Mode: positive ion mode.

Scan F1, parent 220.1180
83.046(1%)|90.054(23%) <C3H8NO2+>|91.055(2%)|105.033(3%) <C7H5O+>|116.032(3%)|117.992(1%)|125.080(2%)|131.076(2%)|132.983(2%)|134.943(2%)|144.094(2%)|147.042(7%)|148.047(2%)|160.072(2%)|166.086(2%) <C9H12NO2+ (3 H2O lost)>|174.113(4%) <C8H16NO3+ (CH2O2 lost)>|183.024(2%)|184.097(5%) <C9H14NO3+ (2 H2O lost)>|188.970(2%)|192.012(2%)|197.923(1%)|202.109(12%)|203.111(3%)|209.071(2%)|209.098(2%)|214.047(1%)|218.068(1%)|220.117(100%) <C9H18NO5+ precursor>
Ion C9H18NO5+, likely [M+H]+ of C9H17NO5; structure open. Retention time: 1.2 min.
Candidates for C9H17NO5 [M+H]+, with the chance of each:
pantothenic acid, CC(C)(CO)C(O)C(=O)NCCC(=O)O: 0.32
2-[(2,4-dihydroxy-3-methylpentanoyl)amino]propanoic acid, CC(NC(=O)C(O)C(C)C(C)O)C(=O)O: 0.03
something else: 0.65

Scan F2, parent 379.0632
77.038(3%) <C6H5+>|103.039(3%) <C4H7O3+>|115.077(3%)|119.052(2%)|121.026(3%) <C5H6NaO2+>|147.043(30%) <C9H7O2+>|151.042(3%)|162.059(3%)|169.025(16%) <C9H6NaO2+>|174.108(2%)|187.033(2%)|191.003(2%) <C2H7O10+>|201.067(2%)|202.106(3%)|213.080(2%)|215.009(6%)|219.031(3%)|233.026(37%)|235.029(3%)|240.138(3%)|262.043(2%)|262.141(4%)|285.014(2%)|333.048(3%)|337.056(4%) <C15H13O9+ (H3NaO lost)>|339.071(3%) <C15H15O9+ (HNaO lost)>|345.252(2%)|379.063(100%) <C15H16NaO10+ precursor>
Best ion formula, uncertain: C15H16NaO10+. Retention time: 1.2 min.
Candidates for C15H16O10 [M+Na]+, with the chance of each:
Coumaroyl + C6H9O8, O=C(C=Cc1ccc(O)cc1)OC(C(=O)O)C(O)C(O)C(O)C(=O)O: 0.15
something else: 0.85

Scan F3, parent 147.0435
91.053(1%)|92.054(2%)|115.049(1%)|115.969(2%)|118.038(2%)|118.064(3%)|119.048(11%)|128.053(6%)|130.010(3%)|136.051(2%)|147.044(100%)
Best ion formula, uncertain: C9H7O2+. Retention time: 1.3 min.

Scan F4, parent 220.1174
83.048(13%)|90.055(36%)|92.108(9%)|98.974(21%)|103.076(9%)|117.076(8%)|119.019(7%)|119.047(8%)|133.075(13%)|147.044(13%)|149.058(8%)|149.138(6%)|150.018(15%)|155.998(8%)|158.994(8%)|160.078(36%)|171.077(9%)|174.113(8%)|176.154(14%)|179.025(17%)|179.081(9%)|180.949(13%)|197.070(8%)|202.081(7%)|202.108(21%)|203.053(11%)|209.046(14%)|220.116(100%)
Best ion formula, uncertain: C9H18NO5+. Retention time: 1.3 min.

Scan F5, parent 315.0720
79.052(6%)|105.032(100%) <C7H5O+>|106.017(7%)|106.037(22%)|122.032(7%)|123.044(13%) <C7H7O2+>|125.058(6%) <C7H9O2+>|127.077(6%)|133.062(10%)|147.023(16%)|149.059(41%) <C9H9O2+>|153.054(15%) <C8H9O3+>|156.996(6%) <C2H5O8+>|171.134(6%)|195.067(25%)|200.054(7%)|207.110(6%)|214.127(6%)|232.042(6%)|251.033(7%)|272.074(6%)|273.060(6%) <C11H13O8+ (C2H2O lost)>|279.050(8%) <C13H11O7+ (2 H2O lost)>|282.042(6%)|283.992(6%)|290.157(7%)|297.063(11%)|315.068(11%) <C13H15O9+ precursor>
[M+H]+ of C13H14O9; best candidate, uncertain: 2-benzoyloxy-3,4,5-trihydroxyhexanedioic acid, O=C(OC(C(=O)O)C(O)C(O)C(O)C(=O)O)c1ccccc1. This scan alone may not settle the call. Retention time: 1.3 min.
Candidates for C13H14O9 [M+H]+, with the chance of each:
2-benzoyloxy-3,4,5-trihydroxyhexanedioic acid, O=C(OC(C(=O)O)C(O)C(O)C(O)C(=O)O)c1ccccc1: 0.59
something else: 0.41

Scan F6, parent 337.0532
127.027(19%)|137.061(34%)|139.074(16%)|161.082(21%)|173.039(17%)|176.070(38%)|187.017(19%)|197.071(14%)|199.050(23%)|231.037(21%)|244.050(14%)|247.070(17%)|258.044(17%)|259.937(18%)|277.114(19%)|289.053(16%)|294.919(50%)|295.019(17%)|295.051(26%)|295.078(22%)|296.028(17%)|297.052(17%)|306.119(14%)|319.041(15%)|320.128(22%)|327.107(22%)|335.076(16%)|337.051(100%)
The ion is C13H14NaO9+. Another ion of the same compound would help confirm this. Retention time: 1.3 min.

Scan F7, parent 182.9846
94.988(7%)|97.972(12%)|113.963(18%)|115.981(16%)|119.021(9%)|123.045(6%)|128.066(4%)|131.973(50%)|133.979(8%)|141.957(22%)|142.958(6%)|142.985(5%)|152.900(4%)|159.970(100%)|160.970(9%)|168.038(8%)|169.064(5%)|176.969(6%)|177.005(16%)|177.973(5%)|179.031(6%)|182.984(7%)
Likely inorganic or metal-containing ion. Retention time: 1.3 min.

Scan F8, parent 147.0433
84.036(5%)|91.054(16%) <C7H7+ (C2O2 lost)>|102.969(4%)|119.050(32%) <C8H7O+ (CO lost)>|120.043(5%)|130.008(8%)|131.097(11%)|132.002(5%)|147.045(100%) <C9H7O2+ precursor>
The ion is C9H7O2+. This scan alone may not settle the call. Retention time: 1.3 min.

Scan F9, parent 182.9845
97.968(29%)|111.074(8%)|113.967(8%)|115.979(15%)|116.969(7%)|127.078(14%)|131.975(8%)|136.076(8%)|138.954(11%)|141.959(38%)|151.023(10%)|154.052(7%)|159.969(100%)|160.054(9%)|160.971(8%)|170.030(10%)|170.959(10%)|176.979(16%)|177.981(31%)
Likely inorganic or metal-containing ion. Retention time: 1.3 min.

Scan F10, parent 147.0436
84.959(1%)|87.032(1%)|91.052(3%)|97.007(2%)|118.944(1%)|119.048(21%) <C8H7O+ (CO lost)>|120.054(1%)|130.008(2%)|147.043(100%) <C9H7O2+ precursor>
The ion is C9H7O2+. This scan alone may not settle the call. Retention time: 1.3 min.

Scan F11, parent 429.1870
120.080(53%) <C8H10N+>|121.085(4%)|130.049(6%) <C5H8NO3+>|147.044(12%) <C9H7O2+>|177.050(7%) <C5H9N2O5+>|232.099(11%)|249.096(5%) <C10H17O7+>|249.124(41%) <C13H17N2O3+>|250.125(7%)|267.091(5%)|267.133(100%) <C13H19N2O4+>|268.136(10%)|429.190(29%) <C19H29N2O9+ precursor>
Ion C19H29N2O9+, likely [M+H]+ of C19H28N2O9; structure open. Retention time: 1.3 min.

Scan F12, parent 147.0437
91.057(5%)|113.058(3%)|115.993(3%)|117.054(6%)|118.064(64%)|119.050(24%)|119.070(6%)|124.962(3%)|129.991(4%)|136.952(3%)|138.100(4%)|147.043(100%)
Best ion formula, uncertain: C9H7O2+. Retention time: 1.4 min.

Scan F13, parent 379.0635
80.887(2%)|117.055(1%) <C5H9O3+>|119.048(1%) <C8H7O+>|140.046(2%)|147.044(16%) <C9H7O2+>|148.046(2%)|149.069(1%)|169.025(5%) <C9H6NaO2+>|180.056(1%)|188.069(2%)|199.060(4%) <C9H11O5+>|202.961(1%)|215.016(2%)|218.078(2%)|219.016(1%)|232.976(1%)|233.027(23%)|237.022(2%)|245.105(1%)|258.173(1%)|333.047(1%)|339.029(1%) <C12H12NaO10+ (C3H4 lost)>|360.240(1%)|361.047(2%)|362.253(5%)|364.266(1%)|377.147(2%)|379.063(100%) <C15H16NaO10+ precursor>
Best ion formula, uncertain: C15H16NaO10+. Retention time: 1.4 min.
Candidates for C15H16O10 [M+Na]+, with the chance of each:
Coumaroyl + C6H9O8, O=C(C=Cc1ccc(O)cc1)OC(C(=O)O)C(O)C(O)C(O)C(=O)O: 0.13
something else: 0.87

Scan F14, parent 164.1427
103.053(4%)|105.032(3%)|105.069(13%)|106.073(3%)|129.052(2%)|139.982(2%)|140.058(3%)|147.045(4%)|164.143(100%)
Best ion formula, uncertain: C11H18N+. Retention time: 1.4 min.

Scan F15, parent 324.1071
116.050(5%) <C8H6N+>|117.091(10%) <C6H13O2+>|162.055(100%) <C9H8NO2+>|163.059(8%)|281.074(5%)|324.108(13%) <C15H18NO7+ precursor>
Ion C15H18NO7+, likely [M+H]+ of C15H17NO7; structure open. Retention time: 1.4 min.

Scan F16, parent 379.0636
105.033(3%) <C7H5O+>|119.049(4%) <C8H7O+>|147.044(23%) <C9H7O2+>|148.049(2%)|169.026(6%) <C9H6NaO2+>|187.032(1%)|199.093(2%)|215.013(2%)|233.026(33%) <C6H10NaO8+>|234.026(2%)|344.238(1%)|360.230(2%)|377.090(1%)|379.062(100%) <C15H16NaO10+ precursor>
[M+Na]+ of C15H16O10; best candidate, uncertain: Coumaroyl + C6H9O8, O=C(C=Cc1ccc(O)cc1)OC(C(=O)O)C(O)C(O)C(O)C(=O)O. Retention time: 1.5 min.
Candidates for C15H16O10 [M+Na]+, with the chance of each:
Coumaroyl + C6H9O8, O=C(C=Cc1ccc(O)cc1)OC(C(=O)O)C(O)C(O)C(O)C(=O)O: 0.63
something else: 0.37

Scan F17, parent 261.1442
75.919(6%)|84.044(38%) <C4H6NO+>|86.096(50%) <C5H12N+>|87.100(13%)|102.053(7%) <C4H8NO2+>|132.100(54%) <C6H14NO2+>|142.049(11%) <C6H8NO3+>|144.077(6%)|147.044(17%) <C9H7O2+>|170.120(7%)|172.965(6%)|177.010(6%)|198.111(40%) <C10H16NO3+ (CH5NO2 lost)>|202.060(20%)|214.050(7%)|218.063(6%)|224.087(11%)|224.987(8%)|229.048(12%)|231.075(7%)|242.106(9%)|243.105(11%)|244.113(13%)|245.114(9%) <C10H17N2O5+ (CH4 lost)>|245.938(6%)|246.028(6%)|259.103(10%)|261.142(100%) <C11H21N2O5+ precursor>
[M+H]+ of C11H20N2O5; a weak lead is gamma-Glutamylleucine, CC(C)CC(NC(=O)CCC(N)C(=O)O)C(=O)O or something close to it. Retention time: 1.5 min.
Candidates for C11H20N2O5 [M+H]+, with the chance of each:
gamma-Glutamylleucine, CC(C)CC(NC(=O)CCC(N)C(=O)O)C(=O)O: 0.31
gamma-Glu-Ile, CCC(C)C(NC(=O)CCC(N)C(=O)O)C(=O)O: 0.22
Glu-Leu, CC(C)CC(NC(=O)C(N)CCC(=O)O)C(=O)O: 0.04
something else: 0.43

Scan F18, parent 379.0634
105.034(2%) <C7H5O+>|119.048(1%) <C8H7O+>|147.043(21%) <C9H7O2+>|148.045(3%)|169.025(13%) <C9H6NaO2+>|215.020(2%)|233.026(30%) <C6H10NaO8+>|234.032(3%)|342.227(1%)|360.239(2%)|361.059(2%)|379.064(100%) <C15H16NaO10+ precursor>
[M+Na]+ of C15H16O10; best candidate, uncertain: Coumaroyl + C6H9O8, O=C(C=Cc1ccc(O)cc1)OC(C(=O)O)C(O)C(O)C(O)C(=O)O. Retention time: 1.5 min.
Candidates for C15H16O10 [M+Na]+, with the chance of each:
Coumaroyl + C6H9O8, O=C(C=Cc1ccc(O)cc1)OC(C(=O)O)C(O)C(O)C(O)C(=O)O: 0.64
something else: 0.36

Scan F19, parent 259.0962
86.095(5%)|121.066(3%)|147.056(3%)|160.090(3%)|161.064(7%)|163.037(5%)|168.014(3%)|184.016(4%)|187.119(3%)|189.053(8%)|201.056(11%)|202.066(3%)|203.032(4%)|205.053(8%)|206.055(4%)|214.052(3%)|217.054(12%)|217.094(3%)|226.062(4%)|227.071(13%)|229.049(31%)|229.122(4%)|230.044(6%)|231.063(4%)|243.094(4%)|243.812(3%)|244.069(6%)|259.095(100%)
Losses from the precursor: C2H4 to 231.063, C4H8 to 203.032. Low-mass fragments fit 86.095 C5H12N+. Possible markers: 86.095 (leucine or isoleucine immonium). Retention time: 1.5 min.

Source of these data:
Organism: Citrus sinensis
Instrument: maXis 4G
Preparation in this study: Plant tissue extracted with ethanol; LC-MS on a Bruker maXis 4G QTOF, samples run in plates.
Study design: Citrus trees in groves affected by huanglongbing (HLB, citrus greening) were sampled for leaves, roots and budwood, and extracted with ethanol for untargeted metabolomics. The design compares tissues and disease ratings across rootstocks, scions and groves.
Health: Sick
Material: Roots
Hlb disease rating: 5
Genotype: rootstock: Swingle
Strain: Valencia
Title: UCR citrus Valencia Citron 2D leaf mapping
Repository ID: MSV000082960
